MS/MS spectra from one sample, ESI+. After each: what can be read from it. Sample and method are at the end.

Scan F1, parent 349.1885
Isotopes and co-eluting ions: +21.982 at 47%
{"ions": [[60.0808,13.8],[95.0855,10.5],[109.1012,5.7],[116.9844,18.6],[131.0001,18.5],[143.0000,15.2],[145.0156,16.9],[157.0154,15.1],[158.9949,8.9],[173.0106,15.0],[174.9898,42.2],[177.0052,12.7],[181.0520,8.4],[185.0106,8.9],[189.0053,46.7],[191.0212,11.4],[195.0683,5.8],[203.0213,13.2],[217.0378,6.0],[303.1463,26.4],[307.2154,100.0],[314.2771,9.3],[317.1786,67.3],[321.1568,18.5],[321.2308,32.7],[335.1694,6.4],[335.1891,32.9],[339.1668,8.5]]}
Neutral losses: C2H4 to 321.1568, C2H6O to 303.1463. Low-mass fragments fit 109.1012 C8H13+, 95.0855 C7H11+, 60.0808 C3H10N+. It comes off at 11.0 min. CE 35.

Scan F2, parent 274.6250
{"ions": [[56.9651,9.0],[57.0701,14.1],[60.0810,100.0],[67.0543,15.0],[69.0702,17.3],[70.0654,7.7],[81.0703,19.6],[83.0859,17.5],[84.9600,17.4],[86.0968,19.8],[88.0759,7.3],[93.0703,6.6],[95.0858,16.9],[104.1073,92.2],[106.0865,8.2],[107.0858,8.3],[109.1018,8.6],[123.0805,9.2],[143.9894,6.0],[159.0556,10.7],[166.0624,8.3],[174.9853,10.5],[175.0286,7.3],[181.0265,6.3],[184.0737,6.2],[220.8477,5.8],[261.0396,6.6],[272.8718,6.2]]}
Low-mass fragments fit 70.0654 C4H8N+, 69.0702 C5H9+, 67.0543 C5H7+, 60.0810 C3H10N+, 57.0701 C4H9+. The spectrum may be mixed. It comes off at 11.3 min. CE 35.

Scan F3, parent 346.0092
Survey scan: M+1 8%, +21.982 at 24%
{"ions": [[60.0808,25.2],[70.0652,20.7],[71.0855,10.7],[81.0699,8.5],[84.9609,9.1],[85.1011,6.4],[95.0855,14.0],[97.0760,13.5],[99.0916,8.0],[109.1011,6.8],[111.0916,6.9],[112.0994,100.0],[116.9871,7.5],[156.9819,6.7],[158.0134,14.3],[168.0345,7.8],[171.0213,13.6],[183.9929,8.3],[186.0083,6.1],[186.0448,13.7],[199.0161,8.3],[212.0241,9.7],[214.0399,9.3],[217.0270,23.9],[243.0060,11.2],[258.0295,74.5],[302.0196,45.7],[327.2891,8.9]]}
Probably not a sample metabolite as such: iron adduct ion, FeC10H14N2O8+. (p = 0.83). It comes off at 11.2 min. CE 35.

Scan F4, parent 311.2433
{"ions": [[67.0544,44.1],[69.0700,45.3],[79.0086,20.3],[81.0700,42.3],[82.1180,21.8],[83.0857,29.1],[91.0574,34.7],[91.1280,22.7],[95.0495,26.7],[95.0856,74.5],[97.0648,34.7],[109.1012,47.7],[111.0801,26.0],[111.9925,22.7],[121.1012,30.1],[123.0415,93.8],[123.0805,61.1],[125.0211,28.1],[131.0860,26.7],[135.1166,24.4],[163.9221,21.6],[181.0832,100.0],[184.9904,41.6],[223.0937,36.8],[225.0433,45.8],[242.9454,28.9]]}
Low-mass fragments fit 111.0801 C7H11O+, 109.1012 C8H13+, 97.0648 C6H9O+, 95.0856 C7H11+, 95.0495 C6H7O+, 83.0857 C6H11+, 81.0700 C6H9+, 69.0700 C5H9+, 67.0544 C5H7+. The spectrum may be mixed. It comes off at 11.4 min. CE 35.

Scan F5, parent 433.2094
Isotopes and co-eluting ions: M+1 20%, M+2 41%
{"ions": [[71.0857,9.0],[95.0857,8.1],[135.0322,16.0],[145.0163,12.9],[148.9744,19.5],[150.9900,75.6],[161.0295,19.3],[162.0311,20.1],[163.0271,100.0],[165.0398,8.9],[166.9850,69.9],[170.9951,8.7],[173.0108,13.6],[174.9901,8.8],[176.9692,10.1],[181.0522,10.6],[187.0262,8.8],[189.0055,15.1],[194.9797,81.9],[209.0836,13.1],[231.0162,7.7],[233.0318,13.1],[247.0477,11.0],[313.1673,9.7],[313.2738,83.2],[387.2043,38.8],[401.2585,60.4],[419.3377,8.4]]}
Neutral losses: CH2O2 to 387.2043. Low-mass fragments fit 95.0857 C7H11+, 71.0857 C5H11+. It comes off at 11.0 min. CE 35.

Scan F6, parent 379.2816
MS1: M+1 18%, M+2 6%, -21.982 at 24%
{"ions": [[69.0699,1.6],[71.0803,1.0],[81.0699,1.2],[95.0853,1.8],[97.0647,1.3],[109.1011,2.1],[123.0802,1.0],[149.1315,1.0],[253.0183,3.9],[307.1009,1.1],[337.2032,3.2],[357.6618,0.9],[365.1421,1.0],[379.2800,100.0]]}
Composition C21H40NaO4+; not identified further. This ion alone may not settle the call. It comes off at 11.1 min. CE 35.

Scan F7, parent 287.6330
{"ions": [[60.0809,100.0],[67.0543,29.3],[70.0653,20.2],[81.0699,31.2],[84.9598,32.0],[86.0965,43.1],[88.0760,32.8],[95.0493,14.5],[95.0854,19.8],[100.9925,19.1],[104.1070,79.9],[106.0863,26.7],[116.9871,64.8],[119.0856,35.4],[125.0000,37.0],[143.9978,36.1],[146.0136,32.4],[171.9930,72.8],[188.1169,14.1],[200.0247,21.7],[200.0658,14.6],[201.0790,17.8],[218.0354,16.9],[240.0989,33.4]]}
Low-mass fragments fit 86.0965 C5H12N+, 81.0699 C6H9+, 70.0653 C4H8N+, 67.0543 C5H7+, 60.0809 C3H10N+. Possible markers: 86.0965 (leucine or isoleucine immonium), 70.0653 (proline immonium). It comes off at 11.3 min. CE 35.

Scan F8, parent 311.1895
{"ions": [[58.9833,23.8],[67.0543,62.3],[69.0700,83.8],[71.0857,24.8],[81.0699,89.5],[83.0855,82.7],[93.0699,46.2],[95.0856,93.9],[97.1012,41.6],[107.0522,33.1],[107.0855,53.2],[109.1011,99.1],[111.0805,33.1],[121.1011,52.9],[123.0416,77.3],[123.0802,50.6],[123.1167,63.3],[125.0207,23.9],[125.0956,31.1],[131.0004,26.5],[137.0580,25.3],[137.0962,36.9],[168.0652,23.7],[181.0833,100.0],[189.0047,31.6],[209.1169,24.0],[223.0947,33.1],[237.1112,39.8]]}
Low-mass fragments fit 137.0962 C9H13O+, 123.1167 C9H15+, 123.0802 C8H11O+, 121.1011 C9H13+, 111.0805 C7H11O+, 109.1011 C8H13+, 107.0855 C8H11+, 97.1012 C7H13+, 95.0856 C7H11+, 93.0699 C7H9+, 83.0855 C6H11+, 81.0699 C6H9+, 71.0857 C5H11+, 69.0700 C5H9+, 67.0543 C5H7+. It comes off at 11.0 min. CE 35.

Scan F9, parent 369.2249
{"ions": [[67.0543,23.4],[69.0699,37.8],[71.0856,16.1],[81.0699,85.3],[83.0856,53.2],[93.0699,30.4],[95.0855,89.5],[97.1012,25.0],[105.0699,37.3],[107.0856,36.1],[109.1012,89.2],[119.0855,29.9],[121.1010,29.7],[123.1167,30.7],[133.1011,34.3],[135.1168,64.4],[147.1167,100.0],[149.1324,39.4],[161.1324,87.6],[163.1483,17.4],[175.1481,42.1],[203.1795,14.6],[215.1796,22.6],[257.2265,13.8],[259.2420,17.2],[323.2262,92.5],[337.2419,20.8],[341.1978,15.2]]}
Low-mass fragments fit 163.1483 C12H19+, 161.1324 C12H17+, 149.1324 C11H17+, 147.1167 C11H15+, 135.1168 C10H15+, 133.1011 C10H13+, 123.1167 C9H15+, 121.1010 C9H13+, 119.0855 C9H11+, 109.1012 C8H13+, 107.0856 C8H11+, 105.0699 C8H9+, 97.1012 C7H13+, 95.0855 C7H11+, 93.0699 C7H9+, 83.0856 C6H11+, 81.0699 C6H9+, 71.0856 C5H11+, 69.0699 C5H9+, 67.0543 C5H7+. The spectrum may be mixed. It comes off at 11.1 min. CE 35.

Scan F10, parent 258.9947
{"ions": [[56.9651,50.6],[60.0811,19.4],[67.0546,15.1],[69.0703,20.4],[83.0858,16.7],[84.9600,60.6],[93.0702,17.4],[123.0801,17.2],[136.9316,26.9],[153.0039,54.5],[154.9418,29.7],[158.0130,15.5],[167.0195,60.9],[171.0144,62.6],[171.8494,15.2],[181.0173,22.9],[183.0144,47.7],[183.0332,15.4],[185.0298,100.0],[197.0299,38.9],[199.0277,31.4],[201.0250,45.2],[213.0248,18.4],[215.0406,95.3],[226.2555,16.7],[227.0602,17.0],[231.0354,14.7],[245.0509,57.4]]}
No annotation. It comes off at 11.2 min. CE 35.

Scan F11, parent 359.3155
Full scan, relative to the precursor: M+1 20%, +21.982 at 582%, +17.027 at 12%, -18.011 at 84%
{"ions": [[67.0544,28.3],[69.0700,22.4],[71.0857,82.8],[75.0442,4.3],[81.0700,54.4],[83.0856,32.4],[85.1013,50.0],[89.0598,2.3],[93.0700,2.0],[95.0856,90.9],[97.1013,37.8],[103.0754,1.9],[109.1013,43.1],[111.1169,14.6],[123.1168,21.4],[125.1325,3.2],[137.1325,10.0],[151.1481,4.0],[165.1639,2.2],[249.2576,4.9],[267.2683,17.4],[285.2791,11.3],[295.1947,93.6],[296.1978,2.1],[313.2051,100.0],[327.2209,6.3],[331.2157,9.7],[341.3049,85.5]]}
Likely the lipid MG 18:0 (C21H42O4, [M+H]+). (p = 0.74). It comes off at 11.4 min. CE 35.
Peak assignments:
341.3049 C21H41O3+ (loss of H2O)
285.2791 C18H37O2+ (loss of C3H6O2)
267.2683 C18H35O+ (loss of C3H8O3)
249.2576 C18H33+
137.1325 C10H17+
123.1168 C9H15+
111.1169 C8H15+
109.1013 C8H13+
97.1013 C7H13+
95.0856 C7H11+
85.1013 C6H13+
83.0856 C6H11+
81.0700 C6H9+
75.0442 C3H7O2+
71.0857 C5H11+
69.0700 C5H9+
67.0544 C5H7+

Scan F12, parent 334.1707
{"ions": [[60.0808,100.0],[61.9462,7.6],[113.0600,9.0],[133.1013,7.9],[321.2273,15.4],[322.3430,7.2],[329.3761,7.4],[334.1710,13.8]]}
Low-mass fragments fit 133.1013 C10H13+, 113.0600 C6H9O2+, 60.0808 C3H10N+. It comes off at 11.1 min. CE 35.

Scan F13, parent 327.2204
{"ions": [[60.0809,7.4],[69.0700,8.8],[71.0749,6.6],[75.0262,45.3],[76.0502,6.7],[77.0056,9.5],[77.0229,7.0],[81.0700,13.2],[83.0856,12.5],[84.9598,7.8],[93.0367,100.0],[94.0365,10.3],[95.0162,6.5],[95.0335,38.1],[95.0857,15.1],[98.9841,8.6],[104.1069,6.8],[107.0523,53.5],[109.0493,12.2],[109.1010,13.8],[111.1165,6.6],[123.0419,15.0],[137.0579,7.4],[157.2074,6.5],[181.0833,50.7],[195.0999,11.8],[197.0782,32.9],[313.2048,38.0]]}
Low-mass fragments fit 111.1165 C8H15+, 109.1010 C8H13+, 109.0493 C3H9O4+, 104.1069 C5H14NO+, 95.0857 C7H11+, 83.0856 C6H11+, 81.0700 C6H9+, 77.0229 C2H5O3+, 69.0700 C5H9+, 60.0809 C3H10N+. The spectrum may be mixed. It comes off at 11.3 min. CE 35.

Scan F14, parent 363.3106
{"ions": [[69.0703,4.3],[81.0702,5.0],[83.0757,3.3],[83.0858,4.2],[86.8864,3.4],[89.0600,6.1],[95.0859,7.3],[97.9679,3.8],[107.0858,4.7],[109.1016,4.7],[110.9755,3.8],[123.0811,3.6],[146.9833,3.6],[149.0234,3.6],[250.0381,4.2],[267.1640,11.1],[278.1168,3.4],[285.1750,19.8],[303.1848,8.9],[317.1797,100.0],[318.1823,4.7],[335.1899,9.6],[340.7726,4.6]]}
Ion formula probably C20H43O5+. The call may need more than this one scan. Some main peaks are unassigned, so the spectrum may be mixed. It comes off at 10.9 min. CE 35.

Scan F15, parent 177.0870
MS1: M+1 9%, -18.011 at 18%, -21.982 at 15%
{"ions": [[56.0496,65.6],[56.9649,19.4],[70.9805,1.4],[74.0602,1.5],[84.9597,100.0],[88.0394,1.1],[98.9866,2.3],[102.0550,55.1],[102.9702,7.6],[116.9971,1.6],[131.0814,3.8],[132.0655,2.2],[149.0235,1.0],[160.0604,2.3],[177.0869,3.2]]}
Composition C6H13N2O4+; not identified further. Likely class: Carboxylic acids and derivatives. (p = 1.00). It comes off at 11.2 min. CE 35.
Peak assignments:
177.0869 C6H13N2O4+ (precursor)
102.0550 C4H8NO2+ (loss of C2H5NO2)
56.0496 C3H6N+

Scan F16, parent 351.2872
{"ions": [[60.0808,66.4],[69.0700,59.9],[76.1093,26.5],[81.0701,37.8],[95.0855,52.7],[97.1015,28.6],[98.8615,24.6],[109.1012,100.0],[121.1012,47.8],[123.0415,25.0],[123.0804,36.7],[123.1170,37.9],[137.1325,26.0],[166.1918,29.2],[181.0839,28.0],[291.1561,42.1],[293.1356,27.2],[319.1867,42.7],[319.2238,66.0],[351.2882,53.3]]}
Low-mass fragments fit 137.1325 C10H17+, 123.1170 C9H15+, 123.0804 C8H11O+, 121.1012 C9H13+, 109.1012 C8H13+, 97.1015 C7H13+, 95.0855 C7H11+, 81.0701 C6H9+, 69.0700 C5H9+, 60.0808 C3H10N+. It comes off at 10.9 min. CE 35.

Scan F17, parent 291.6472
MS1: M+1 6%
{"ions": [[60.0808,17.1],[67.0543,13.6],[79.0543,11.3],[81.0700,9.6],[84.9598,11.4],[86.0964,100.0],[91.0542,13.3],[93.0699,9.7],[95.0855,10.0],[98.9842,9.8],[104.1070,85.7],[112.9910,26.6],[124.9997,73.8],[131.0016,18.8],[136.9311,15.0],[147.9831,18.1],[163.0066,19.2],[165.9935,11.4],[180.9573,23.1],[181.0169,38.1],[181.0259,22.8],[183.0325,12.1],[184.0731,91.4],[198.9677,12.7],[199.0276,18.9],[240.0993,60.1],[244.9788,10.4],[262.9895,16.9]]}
Low-mass fragments fit 91.0542 C7H7+, 86.0964 C5H12N+, 81.0700 C6H9+, 79.0543 C6H7+, 67.0543 C5H7+, 60.0808 C3H10N+. It comes off at 11.2 min. CE 35.

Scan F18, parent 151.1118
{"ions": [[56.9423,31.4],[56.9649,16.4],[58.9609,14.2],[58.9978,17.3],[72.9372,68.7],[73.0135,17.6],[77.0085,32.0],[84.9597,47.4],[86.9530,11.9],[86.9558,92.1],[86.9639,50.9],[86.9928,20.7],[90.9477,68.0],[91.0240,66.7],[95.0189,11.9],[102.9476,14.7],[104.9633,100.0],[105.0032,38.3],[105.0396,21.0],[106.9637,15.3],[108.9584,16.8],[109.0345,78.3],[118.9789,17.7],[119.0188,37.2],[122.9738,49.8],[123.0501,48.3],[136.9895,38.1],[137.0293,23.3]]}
Ion formula probably C10H15O+. Some main peaks are unassigned, so the spectrum may be mixed. It comes off at 10.9 min. CE 35.

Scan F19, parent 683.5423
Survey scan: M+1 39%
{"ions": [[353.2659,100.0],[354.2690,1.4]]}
Likely the lipid MG 16:0 (C19H38O4, [2M+Na]+). This ion alone may not settle the call. (p = 0.74). It comes off at 11.0 min. CE 35.
Peak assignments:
353.2659 C19H38NaO4+

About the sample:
Acquired on: Thermo Orbitrap ID-X tribrid
Study design: Plasma metabolomics of adult COVID-19 patients to find metabolite changes linked to disease severity (non-severe outpatients versus severe hospitalized patients).
This injection: run type: pooled QC; material: Blood (plasma); chromatography: Reversed phase; Thermo Accucore C18 (100 2.1mm, 2.6um)
Data set: Metabolomics of COVID patients
